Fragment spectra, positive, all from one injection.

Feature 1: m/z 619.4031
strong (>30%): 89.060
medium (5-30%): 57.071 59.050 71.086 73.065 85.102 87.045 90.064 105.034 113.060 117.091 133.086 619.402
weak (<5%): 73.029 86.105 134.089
By mass alone: 89.060 C4H9O2+, 87.045 C4H7O2+, 85.102 C6H13+, 71.086 C5H11+, 59.050 C3H7O+, 57.071 C4H9+. Often a marker: 89.060 (polyethylene glycol unit); isomers are possible. Ranked ion formulas (unconfirmed): C32H59O11+ 0.12. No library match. Eluted at 1613 s.

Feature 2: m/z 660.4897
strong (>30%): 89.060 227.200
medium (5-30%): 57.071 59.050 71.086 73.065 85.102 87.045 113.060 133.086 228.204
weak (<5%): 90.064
Best ion formula, uncertain: C32H70NO12+. This spectrum alone may not be enough to confirm it. Eluted at 1610 s.
Peaks: 57.071 C4H9+; 59.050 C3H7O+; 71.086 C5H11+; 73.065 C4H9O+; 85.102 C6H13+; 87.045 C4H7O2+; 89.060 C4H9O2+; 113.060 C6H9O2+; 227.200 C14H27O2+

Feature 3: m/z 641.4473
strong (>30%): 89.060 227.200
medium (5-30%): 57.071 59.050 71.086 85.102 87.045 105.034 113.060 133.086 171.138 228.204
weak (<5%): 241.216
Best ion formula, uncertain: C32H65O12+. Eluted at 1612 s.
Structure candidates for C32H64O12 [M+H]+, most likely first: CCCCCCCCCCCC(=O)OCCOCCOCCOCCOCCOCCOCCOCCOCCOCCO (21%); none of these (79%)
Peaks: 57.071 C4H9+; 59.050 C3H7O+; 71.086 C5H11+; 85.102 C6H13+; 87.045 C4H7O2+; 89.060 C4H9O2+; 105.034 C7H5O+; 113.060 C6H9O2+; 171.138 C10H19O2+; 227.200 C14H27O2+; 241.216 C15H29O2+

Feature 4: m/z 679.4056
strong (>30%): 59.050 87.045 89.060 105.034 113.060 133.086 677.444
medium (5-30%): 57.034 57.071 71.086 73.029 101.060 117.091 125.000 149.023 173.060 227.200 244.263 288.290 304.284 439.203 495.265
By mass alone: 89.060 C4H9O2+, 87.045 C4H7O2+, 73.029 C3H5O2+, 71.086 C5H11+, 59.050 C3H7O+, 57.071 C4H9+, 57.034 C3H5O+. Often a marker: 89.060 (polyethylene glycol unit); isomers are possible. No confident formula. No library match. Eluted at 1611 s.

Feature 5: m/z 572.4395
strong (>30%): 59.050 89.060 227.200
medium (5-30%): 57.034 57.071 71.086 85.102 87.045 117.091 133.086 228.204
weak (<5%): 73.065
Likely formula C28H58O10 ([M+NH4]+, ion C28H62NO10+). This scan alone may not settle the call. Eluted at 1609 s.
Structure candidates for C28H58O10 [M+NH4]+, most likely first: CCCCCCCCCCOCCOCCOCCOCCOCCOCCOCCOCCOCCO (38%); CC(C)CCCCCCCOCCOCCOCCOCCOCCOCCOCCOCCOCCO (3%); none of these (59%)
Peaks: 57.034 C3H5O+; 57.071 C4H9+; 59.050 C3H7O+; 71.086 C5H11+; 73.065 C4H9O+; 85.102 C6H13+; 87.045 C4H7O2+; 89.060 C4H9O2+; 117.091 C6H13O2+; 227.200 C14H27O2+

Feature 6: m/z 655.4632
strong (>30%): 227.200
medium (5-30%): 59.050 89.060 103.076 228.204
Tentatively CCCCCCCCCCCC(=O)OCCOCCOCCOCCOCCOCCOCCOCCOCCOCCOC or a related isomer (C33H66O12, [M+H]+). Eluted at 1610 s.
Structure candidates for C33H66O12 [M+H]+, most likely first: CCCCCCCCCCCC(=O)OCCOCCOCCOCCOCCOCCOCCOCCOCCOCCOC (57%); none of these (43%)
Peaks: 59.050 C3H7O+; 89.060 C4H9O2+; 103.076 C5H11O2+; 227.200 C14H27O2+

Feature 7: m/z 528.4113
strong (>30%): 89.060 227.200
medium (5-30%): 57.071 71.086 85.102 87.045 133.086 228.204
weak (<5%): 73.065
Tentatively CCCCCCCCCCOCCOCCOCCOCCOCCOCCOCCOCCO or a related isomer (C26H54O9, [M+NH4]+). Eluted at 1609 s.
Structure candidates for C26H54O9 [M+NH4]+, most likely first: CCCCCCCCCCOCCOCCOCCOCCOCCOCCOCCOCCO (63%); CC(C)CCCCCCCOCCOCCOCCOCCOCCOCCOCCOCCO (4%); none of these (33%)
Peaks: 57.071 C4H9+; 71.086 C5H11+; 73.065 C4H9O+; 85.102 C6H13+; 87.045 C4H7O2+; 89.060 C4H9O2+; 227.200 C14H27O2+

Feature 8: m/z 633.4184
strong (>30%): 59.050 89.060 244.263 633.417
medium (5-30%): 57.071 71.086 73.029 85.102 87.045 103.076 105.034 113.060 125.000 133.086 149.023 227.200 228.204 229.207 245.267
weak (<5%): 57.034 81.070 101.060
Ion formula C31H62NaO11+; adduct and structure open. Another ion of the same compound would help confirm this. Eluted at 1612 s.
Peaks: 57.034 C3H5O+; 57.071 C4H9+; 59.050 C3H7O+; 71.086 C5H11+; 73.029 C3H5O2+; 81.070 C6H9+; 85.102 C6H13+; 87.045 C4H7O2+; 89.060 C4H9O2+; 101.060 C5H9O2+; 103.076 C5H11O2+; 105.034 C7H5O+; 113.060 C6H9O2+; 227.200 C14H27O2+; 633.417 precursor

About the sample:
Species: Theonella swinhoei
MS platform: Q Exactive
Study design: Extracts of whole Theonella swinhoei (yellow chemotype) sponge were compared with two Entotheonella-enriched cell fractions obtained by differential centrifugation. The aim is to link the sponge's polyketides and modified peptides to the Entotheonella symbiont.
Sample: strain: yellow chemotype
Title: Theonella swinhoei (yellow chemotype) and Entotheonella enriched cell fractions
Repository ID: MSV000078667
